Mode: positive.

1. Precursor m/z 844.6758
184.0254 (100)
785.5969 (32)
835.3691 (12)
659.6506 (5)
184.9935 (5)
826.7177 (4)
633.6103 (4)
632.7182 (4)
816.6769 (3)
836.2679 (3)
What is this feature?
Ion formula probably C48H95NO8P+. This scan alone may not settle the call. RT 1450 s.

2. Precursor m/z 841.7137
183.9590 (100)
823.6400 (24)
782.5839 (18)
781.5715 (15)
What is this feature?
Ion formula probably C49H98N2O6P+. This scan alone may not settle the call. Some main peaks are unassigned, so the spectrum may be mixed. RT 1455 s.

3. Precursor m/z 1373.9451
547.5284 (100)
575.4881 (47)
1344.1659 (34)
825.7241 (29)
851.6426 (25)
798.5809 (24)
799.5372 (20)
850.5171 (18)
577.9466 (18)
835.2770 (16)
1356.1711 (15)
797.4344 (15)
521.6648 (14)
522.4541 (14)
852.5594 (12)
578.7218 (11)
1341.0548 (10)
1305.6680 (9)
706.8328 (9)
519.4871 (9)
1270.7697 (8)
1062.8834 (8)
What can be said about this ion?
Ion formula probably C75H139O17P2+. Another ion of the same compound would help confirm this. Some main peaks are unassigned, so the spectrum may be mixed. RT 1460 s.

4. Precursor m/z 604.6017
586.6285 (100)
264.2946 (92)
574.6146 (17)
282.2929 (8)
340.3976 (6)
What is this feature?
Ion formula C40H78NO2+; adduct and structure open. This scan alone may not settle the call. Some main peaks are unassigned, so the spectrum may be mixed. RT 1462 s.

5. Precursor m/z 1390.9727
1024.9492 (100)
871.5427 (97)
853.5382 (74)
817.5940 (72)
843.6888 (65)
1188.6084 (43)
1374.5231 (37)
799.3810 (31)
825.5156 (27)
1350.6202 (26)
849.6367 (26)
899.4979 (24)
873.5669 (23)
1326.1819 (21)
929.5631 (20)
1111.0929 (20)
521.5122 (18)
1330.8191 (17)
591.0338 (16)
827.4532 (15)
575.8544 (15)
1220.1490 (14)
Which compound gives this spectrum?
Ion formula probably C75H142NO17P2+. Another ion of the same compound would help confirm this. RT 1465 s.

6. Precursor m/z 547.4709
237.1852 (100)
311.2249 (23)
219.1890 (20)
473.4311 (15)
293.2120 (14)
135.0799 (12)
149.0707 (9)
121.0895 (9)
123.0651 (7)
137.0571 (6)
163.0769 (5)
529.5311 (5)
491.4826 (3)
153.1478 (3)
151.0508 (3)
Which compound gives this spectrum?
Ion formula probably C35H63O4+. RT 1467 s.
Assigned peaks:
- 123.0651 C4H11O4+
- 135.0799 C9H11O+
- 237.1852 C15H25O2+
- 293.2120 C18H29O3+

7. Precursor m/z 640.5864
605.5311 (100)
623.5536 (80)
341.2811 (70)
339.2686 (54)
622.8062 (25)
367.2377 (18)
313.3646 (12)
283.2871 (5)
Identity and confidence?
Ion formula probably C39H78NO5+. RT 1450 s.

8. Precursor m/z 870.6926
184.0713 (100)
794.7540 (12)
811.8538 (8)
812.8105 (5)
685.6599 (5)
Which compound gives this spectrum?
Ion formula probably C50H97NO8P+. This scan alone may not settle the call. RT 1455 s.

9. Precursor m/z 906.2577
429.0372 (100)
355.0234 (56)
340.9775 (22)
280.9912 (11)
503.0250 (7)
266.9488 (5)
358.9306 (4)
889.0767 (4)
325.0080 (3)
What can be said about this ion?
Reads as siloxane background ion. This scan alone may not settle the call. RT 1444 s.

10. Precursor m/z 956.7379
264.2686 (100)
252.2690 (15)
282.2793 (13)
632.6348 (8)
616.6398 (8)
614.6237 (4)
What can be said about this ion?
A weak lead: Hex2Cer 42:1;O2, C54H103NO13, [M+H-H2O]+. RT 1436 s.
Assigned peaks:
- 252.2690 C17H34N+
- 264.2686 C18H34N+
- 282.2793 C18H36NO+
- 614.6237 C42H80NO+
- 616.6398 C42H82NO+
- 632.6348 C42H82NO2+

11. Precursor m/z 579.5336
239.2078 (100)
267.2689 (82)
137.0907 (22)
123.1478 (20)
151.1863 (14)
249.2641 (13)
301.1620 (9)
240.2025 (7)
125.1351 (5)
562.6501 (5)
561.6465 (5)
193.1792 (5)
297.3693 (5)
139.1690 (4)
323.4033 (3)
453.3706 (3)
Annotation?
Ion formula probably C37H71O4+. RT 1454 s.

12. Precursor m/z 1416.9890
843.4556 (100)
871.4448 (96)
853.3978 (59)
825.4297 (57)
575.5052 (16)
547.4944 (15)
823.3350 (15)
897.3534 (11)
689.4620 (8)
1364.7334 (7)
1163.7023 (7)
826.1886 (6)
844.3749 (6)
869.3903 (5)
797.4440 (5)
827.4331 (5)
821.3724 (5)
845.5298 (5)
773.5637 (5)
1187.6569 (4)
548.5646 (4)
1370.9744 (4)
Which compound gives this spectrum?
Ion formula probably C77H144NO17P2+. This scan alone may not settle the call. Some main peaks are unassigned, so the spectrum may be mixed. RT 1470 s.

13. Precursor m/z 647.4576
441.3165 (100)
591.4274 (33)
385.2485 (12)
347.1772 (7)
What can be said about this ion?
Ion formula C42H64O3P+; adduct and structure open. This scan alone may not settle the call. RT 1471 s.

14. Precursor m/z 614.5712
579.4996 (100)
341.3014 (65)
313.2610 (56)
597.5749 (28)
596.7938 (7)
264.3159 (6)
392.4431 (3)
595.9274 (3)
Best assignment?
Ion formula probably C37H76NO5+. This scan alone may not settle the call. Some main peaks are unassigned, so the spectrum may be mixed. RT 1447 s.

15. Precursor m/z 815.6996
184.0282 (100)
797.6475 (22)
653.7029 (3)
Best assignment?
A weak lead: SM 42:1;O2, C47H95N2O6P, [M+H]+. RT 1472 s.
Assigned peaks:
- 184.0282 C8H9O3P+•

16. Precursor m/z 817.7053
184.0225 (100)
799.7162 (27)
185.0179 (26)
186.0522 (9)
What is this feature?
Ion formula probably C47H96N2O6P+. What was isolated is the M+2 isotope of that ion. RT 1448 s.

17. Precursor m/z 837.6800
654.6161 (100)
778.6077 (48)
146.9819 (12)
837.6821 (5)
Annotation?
Probably SM 42:1;O2, C47H95N2O6P, as [M+Na]+. RT 1457 s.
Assigned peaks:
- 146.9819 C2H5NaO4P+
- 778.6077 C44H86NNaO6P+ (loss of C3H9N)
- 837.6821 precursor

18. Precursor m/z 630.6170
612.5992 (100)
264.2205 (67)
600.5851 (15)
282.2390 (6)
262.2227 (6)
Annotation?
Reads as inorganic or metal-containing ion. RT 1466 s.

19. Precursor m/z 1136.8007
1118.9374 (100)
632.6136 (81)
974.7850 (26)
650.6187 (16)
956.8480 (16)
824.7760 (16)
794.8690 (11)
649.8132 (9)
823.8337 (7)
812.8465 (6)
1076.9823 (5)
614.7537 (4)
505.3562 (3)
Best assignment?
Ion formula probably C60H114NO18+. This scan alone may not settle the call. RT 1430 s.

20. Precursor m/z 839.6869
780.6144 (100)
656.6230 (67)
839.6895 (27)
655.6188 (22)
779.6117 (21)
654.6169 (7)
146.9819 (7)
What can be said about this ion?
A weak lead: SM 42:1;O2, C47H95N2O6P, [M+Na]+. What was isolated is the M+2 isotope of that ion. RT 1453 s.

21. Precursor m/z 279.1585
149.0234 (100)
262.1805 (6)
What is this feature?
C16H23O4+; most likely C16H22O4 as [M+H]+. No structure assigned. This scan alone may not settle the call. RT 1458 s.
Candidates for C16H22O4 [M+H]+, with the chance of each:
- 27% Diisobutyl phthalate, CC(C)COC(=O)c1ccccc1C(=O)OCC(C)C
- 7% Dibutyl phthalate, CCCCOC(=O)c1ccccc1C(=O)OCCCC
- 6% Octyl hydrogen phthalate, CCCCCCCCOC(=O)c1ccccc1C(=O)O
- 60% none of these
Assigned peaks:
- 149.0234 C8H5O3+

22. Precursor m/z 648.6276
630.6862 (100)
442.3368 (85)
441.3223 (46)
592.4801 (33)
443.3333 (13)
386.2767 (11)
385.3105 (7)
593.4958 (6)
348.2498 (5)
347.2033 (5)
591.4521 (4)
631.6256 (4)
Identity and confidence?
Ion formula C42H82NO3+; adduct and structure open. This scan alone may not settle the call. RT 1469 s.

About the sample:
Organism: Homo sapiens
Acquired on: LTQ Orbitrap Velos
Strain: Huh7 cell line
Material: cultured cells (lipid extract)
Method: positive ion mode lipidomics, LC-MS/MS
Time: 48 h post infection
Treatment: Zika virus infection
Data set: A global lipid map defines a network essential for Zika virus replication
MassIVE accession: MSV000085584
